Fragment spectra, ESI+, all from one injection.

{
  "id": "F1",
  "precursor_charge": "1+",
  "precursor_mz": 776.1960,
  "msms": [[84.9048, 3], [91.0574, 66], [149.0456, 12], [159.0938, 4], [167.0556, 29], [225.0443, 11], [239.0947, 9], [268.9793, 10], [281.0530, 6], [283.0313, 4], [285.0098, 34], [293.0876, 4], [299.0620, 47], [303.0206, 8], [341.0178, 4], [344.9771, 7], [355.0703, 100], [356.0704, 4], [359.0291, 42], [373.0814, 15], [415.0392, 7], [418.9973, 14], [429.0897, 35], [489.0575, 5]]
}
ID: Likely siloxane background ion. Eluted at 12.1 min.

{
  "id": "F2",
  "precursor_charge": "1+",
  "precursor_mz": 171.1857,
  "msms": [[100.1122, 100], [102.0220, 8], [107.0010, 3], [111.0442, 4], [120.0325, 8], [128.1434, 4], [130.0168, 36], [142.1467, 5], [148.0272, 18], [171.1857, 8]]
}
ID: Best ion formula, uncertain: C10H23N2+. Eluted at 0.5 min.
Fragment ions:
m/z 100.1122 C6H14N+ loss of C4H9N
m/z 171.1857 C10H23N2+ precursor

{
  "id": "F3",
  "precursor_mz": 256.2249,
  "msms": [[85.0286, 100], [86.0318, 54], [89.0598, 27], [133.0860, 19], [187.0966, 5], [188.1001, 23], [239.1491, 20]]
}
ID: Formula: undetermined. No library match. Eluted at 2.5 min.

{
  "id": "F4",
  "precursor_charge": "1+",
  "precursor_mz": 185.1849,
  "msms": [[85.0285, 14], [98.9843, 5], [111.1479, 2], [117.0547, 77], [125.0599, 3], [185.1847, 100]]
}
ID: Formula: undetermined. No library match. Eluted at 0.9 min.

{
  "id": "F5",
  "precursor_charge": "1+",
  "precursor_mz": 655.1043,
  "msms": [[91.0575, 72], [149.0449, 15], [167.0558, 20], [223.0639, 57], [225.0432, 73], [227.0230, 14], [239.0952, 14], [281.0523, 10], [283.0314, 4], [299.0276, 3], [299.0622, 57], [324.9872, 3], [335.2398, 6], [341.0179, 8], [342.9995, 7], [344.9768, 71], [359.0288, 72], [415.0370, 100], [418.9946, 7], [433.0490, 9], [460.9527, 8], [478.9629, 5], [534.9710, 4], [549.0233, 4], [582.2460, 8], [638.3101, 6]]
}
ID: Likely siloxane background ion. Eluted at 11.1 min.

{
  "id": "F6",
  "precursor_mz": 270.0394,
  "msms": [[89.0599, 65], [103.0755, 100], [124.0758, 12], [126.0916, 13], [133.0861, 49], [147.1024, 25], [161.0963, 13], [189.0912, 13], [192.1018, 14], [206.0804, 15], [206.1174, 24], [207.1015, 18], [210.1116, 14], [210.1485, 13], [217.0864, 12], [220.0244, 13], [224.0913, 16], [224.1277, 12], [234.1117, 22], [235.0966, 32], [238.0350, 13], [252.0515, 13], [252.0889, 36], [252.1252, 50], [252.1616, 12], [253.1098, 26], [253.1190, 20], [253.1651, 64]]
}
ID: Fragments with one fitting formula: 133.0861 C6H13O3+, 103.0755 C5H11O2+, 89.0599 C4H9O2+. Commonly read as 133.0861 (polyethylene glycol unit), 89.0599 (polyethylene glycol unit), though other structures fit. Formula: undetermined. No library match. Eluted at 3.2 min.

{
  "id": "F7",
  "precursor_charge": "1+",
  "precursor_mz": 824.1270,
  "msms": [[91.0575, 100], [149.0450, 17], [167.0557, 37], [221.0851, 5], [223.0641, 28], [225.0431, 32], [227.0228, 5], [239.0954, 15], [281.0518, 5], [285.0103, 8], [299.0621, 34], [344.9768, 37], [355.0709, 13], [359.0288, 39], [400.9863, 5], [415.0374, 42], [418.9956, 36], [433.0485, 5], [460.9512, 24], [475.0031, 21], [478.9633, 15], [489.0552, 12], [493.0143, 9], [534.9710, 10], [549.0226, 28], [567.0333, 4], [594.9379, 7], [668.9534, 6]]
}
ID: Likely siloxane background ion. Eluted at 11.5 min.

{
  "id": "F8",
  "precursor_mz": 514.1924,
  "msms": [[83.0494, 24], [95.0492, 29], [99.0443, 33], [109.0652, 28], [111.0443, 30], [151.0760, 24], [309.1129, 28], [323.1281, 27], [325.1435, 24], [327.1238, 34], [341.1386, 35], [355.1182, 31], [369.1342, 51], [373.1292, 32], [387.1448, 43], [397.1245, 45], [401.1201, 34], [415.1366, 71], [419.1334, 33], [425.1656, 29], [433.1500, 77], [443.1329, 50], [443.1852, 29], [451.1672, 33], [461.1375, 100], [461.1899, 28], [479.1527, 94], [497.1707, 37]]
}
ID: Best ion formula, uncertain: C23H32NO12+. Eluted at 4.2 min.
Fragment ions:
m/z 83.0494 C5H7O+
m/z 95.0492 C6H7O+
m/z 99.0443 C5H7O2+
m/z 109.0652 C7H9O+
m/z 111.0443 C6H7O2+
m/z 151.0760 C9H11O2+
m/z 323.1281 C20H19O4+ loss of C3H13NO8
m/z 325.1435 C20H21O4+ loss of C3H11NO8
m/z 341.1386 C20H21O5+ loss of C3H11NO7
m/z 355.1182 C20H19O6+ loss of C3H13NO6
m/z 369.1342 C21H21O6+ loss of C2H11NO6
m/z 373.1292 C20H21O7+ loss of C3H11NO5
m/z 387.1448 C21H23O7+ loss of C2H9NO5
m/z 419.1334 C21H23O9+ loss of C2H9NO3
m/z 425.1656 C17H29O12+ loss of C6H3N
m/z 433.1500 C22H25O9+ loss of CH7NO3
m/z 443.1329 C23H23O9+ loss of H9NO3
m/z 451.1672 C18H29NO12+•
m/z 461.1899 C20H31NO11+•

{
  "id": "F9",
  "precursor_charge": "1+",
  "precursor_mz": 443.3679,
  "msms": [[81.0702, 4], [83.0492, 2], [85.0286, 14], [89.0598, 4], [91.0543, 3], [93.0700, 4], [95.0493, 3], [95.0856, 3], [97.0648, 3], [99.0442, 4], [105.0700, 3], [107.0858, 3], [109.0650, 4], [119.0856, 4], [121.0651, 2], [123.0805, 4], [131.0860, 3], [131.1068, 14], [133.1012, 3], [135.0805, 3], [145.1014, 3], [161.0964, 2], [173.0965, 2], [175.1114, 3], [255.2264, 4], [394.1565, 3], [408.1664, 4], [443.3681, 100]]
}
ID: Fragments with one fitting formula: 145.1014 C11H13+, 135.0805 C9H11O+, 133.1012 C10H13+, 131.1068 C7H15O2+, 131.0860 C10H11+, 123.0805 C8H11O+, 121.0651 C8H9O+, 119.0856 C9H11+, 109.0650 C7H9O+, 107.0858 C8H11+, 105.0700 C8H9+, 99.0442 C5H7O2+, 97.0648 C6H9O+, 95.0856 C7H11+, 95.0493 C6H7O+, 93.0700 C7H9+, 91.0543 C7H7+, 89.0598 C4H9O2+, 85.0286 C4H5O2+, 83.0492 C5H7O+, 81.0702 C6H9+. Commonly read as 91.0543 (benzyl or tropylium), 89.0598 (polyethylene glycol unit), though other structures fit. Formula: undetermined. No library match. Eluted at 6.9 min.

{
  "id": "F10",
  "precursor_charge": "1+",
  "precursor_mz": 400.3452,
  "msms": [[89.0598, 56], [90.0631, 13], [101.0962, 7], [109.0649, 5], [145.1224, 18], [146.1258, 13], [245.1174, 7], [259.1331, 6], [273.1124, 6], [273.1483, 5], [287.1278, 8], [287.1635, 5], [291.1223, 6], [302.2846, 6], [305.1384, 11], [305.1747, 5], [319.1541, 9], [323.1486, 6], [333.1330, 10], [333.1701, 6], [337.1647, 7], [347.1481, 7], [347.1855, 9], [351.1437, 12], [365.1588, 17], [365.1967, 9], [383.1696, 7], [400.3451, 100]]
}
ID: Fragments with one fitting formula: 145.1224 C8H17O2+, 109.0649 C7H9O+, 101.0962 C6H13O+, 89.0598 C4H9O2+. Commonly read as 89.0598 (polyethylene glycol unit), though other structures fit. Formula: undetermined. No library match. Eluted at 7.1 min.

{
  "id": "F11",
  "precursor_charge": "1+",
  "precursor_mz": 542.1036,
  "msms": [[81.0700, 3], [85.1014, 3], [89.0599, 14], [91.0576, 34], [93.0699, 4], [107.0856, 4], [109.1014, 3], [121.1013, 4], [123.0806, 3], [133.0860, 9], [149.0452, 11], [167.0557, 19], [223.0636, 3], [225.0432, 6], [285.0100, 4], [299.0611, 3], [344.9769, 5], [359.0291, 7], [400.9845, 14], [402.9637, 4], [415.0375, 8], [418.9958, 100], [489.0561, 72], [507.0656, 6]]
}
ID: Fragments with one fitting formula: 133.0860 C6H13O3+, 89.0599 C4H9O2+. Formula: undetermined. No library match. Eluted at 10.7 min.

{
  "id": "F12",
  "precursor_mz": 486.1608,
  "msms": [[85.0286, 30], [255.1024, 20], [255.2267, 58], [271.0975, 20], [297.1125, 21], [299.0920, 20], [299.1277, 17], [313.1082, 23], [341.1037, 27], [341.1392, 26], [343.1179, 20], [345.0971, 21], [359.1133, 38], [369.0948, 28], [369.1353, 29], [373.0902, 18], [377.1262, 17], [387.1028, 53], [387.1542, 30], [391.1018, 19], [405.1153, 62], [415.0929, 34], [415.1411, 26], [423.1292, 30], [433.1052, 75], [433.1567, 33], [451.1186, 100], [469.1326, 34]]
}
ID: The ion is C21H28NO12+. Eluted at 3.1 min.
Fragment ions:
m/z 85.0286 C4H5O2+
m/z 255.1024 C16H15O3+
m/z 271.0975 C16H15O4+
m/z 297.1125 C18H17O4+ loss of C3H11NO8
m/z 299.1277 C18H19O4+ loss of C3H9NO8
m/z 313.1082 C18H17O5+ loss of C3H11NO7
m/z 341.1037 C19H17O6+ loss of C2H11NO6
m/z 341.1392 C20H21O5+ loss of CH7NO7
m/z 343.1179 C19H19O6+ loss of C2H9NO6
m/z 345.0971 C18H17O7+ loss of C3H11NO5
m/z 359.1133 C19H19O7+ loss of C2H9NO5
m/z 387.1542 C17H25NO9+•
m/z 391.1018 C19H19O9+ loss of C2H9NO3
m/z 423.1292 C20H23O10+ loss of CH5NO2
m/z 433.1567 C18H27NO11+•
m/z 469.1326 C21H25O12+ loss of NH3

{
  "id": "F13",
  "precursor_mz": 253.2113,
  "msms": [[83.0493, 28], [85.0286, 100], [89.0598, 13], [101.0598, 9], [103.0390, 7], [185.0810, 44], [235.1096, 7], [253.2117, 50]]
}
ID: Formula: undetermined. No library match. Eluted at 1.0 min.

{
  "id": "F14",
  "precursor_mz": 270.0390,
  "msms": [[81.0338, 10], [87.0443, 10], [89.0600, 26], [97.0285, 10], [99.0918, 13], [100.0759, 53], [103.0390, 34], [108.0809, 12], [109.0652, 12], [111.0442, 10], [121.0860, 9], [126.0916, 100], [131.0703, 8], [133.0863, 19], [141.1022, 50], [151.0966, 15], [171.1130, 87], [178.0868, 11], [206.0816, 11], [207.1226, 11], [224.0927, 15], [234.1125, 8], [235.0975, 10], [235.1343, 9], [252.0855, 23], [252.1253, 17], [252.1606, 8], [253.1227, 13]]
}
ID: Fragments with one fitting formula: 133.0863 C6H13O3+, 131.0703 C6H11O3+, 121.0860 C5H13O3+, 111.0442 C6H7O2+, 103.0390 C4H7O3+, 100.0759 C5H10NO+, 97.0285 C5H5O2+, 89.0600 C4H9O2+, 87.0443 C4H7O2+, 81.0338 C5H5O+. Commonly read as 133.0863 (polyethylene glycol unit), 89.0600 (polyethylene glycol unit), though other structures fit. Formula: undetermined. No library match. Eluted at 1.6 min.

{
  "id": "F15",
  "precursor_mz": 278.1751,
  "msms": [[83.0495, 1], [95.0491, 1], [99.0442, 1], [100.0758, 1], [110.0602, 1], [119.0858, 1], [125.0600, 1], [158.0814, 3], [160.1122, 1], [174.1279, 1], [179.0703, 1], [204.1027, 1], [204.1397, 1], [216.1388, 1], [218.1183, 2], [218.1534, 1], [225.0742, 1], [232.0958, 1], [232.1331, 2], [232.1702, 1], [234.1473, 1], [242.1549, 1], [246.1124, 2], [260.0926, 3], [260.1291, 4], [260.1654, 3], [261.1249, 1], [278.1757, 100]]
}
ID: Best ion formula, uncertain: C16H24NO3+. Eluted at 0.7 min.
Fragment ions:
m/z 83.0495 C5H7O+ loss of C11H17NO2
m/z 95.0491 C6H7O+ loss of C10H17NO2
m/z 99.0442 C5H7O2+ loss of C11H17NO
m/z 100.0758 C5H10NO+ loss of C11H14O2
m/z 110.0602 C6H8NO+ loss of C10H16O2
m/z 119.0858 C9H11+ loss of C7H13NO3
m/z 125.0600 C7H9O2+ loss of C9H15NO
m/z 158.0814 C7H12NO3+ loss of C9H12
m/z 160.1122 C11H14N+ loss of C5H10O3
m/z 174.1279 C12H16N+ loss of C4H8O3
m/z 179.0703 C10H11O3+ loss of C6H13N
m/z 204.1027 C12H14NO2+ loss of C4H10O
m/z 216.1388 C14H18NO+ loss of C2H6O2
m/z 218.1183 C13H16NO2+ loss of C3H8O
m/z 218.1534 C14H20NO+ loss of C2H4O2
m/z 232.1331 C14H18NO2+ loss of C2H6O
m/z 232.1702 C15H22NO+ loss of CH2O2
m/z 242.1549 C16H20NO+ loss of 2 H2O
m/z 260.1654 C16H22NO2+ loss of H2O
m/z 278.1757 C16H24NO3+ precursor

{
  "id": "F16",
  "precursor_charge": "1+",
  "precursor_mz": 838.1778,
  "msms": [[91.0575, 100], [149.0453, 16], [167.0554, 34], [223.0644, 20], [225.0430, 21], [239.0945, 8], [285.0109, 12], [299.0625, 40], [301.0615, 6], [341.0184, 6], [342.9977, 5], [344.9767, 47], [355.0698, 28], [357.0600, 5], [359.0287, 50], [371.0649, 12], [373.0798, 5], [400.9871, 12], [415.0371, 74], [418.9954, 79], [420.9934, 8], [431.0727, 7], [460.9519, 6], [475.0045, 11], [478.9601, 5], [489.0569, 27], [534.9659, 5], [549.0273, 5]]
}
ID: Likely siloxane background ion. Eluted at 12.3 min.

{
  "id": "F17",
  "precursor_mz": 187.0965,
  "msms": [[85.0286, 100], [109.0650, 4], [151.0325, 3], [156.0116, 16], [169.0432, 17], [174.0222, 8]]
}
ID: Best ion formula, uncertain: C9H15O4+. Eluted at 2.8 min.
Chance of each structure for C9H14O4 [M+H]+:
2-(5,8-dioxaspiro[3.5]nonan-6-yl)acetic acid, O=C(O)CC1COCC2(CCC2)O1, p=4%
Diethyl itaconate, C=C(CC(=O)OCC)C(=O)OCC, p=3%
(5-oxooxolan-3-yl) 3-methylbutanoate, CC(C)CC(=O)OC1COC(=O)C1, p=3%
something else, p=90%
Fragment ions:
m/z 85.0286 C4H5O2+ loss of C5H10O2

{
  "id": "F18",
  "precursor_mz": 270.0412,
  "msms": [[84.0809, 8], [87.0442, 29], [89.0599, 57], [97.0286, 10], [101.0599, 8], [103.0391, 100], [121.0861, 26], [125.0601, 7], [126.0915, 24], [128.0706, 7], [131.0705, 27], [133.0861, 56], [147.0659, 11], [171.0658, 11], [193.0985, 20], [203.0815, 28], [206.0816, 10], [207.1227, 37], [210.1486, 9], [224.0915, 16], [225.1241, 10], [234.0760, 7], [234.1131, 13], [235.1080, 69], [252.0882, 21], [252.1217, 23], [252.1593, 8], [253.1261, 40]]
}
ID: Fragments with one fitting formula: 128.0706 C6H10NO2+, 84.0809 C5H10N+. Formula: undetermined. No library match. Eluted at 2.2 min.

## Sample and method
Source given for the study: environmental samples
MS platform: Q Exactive
Study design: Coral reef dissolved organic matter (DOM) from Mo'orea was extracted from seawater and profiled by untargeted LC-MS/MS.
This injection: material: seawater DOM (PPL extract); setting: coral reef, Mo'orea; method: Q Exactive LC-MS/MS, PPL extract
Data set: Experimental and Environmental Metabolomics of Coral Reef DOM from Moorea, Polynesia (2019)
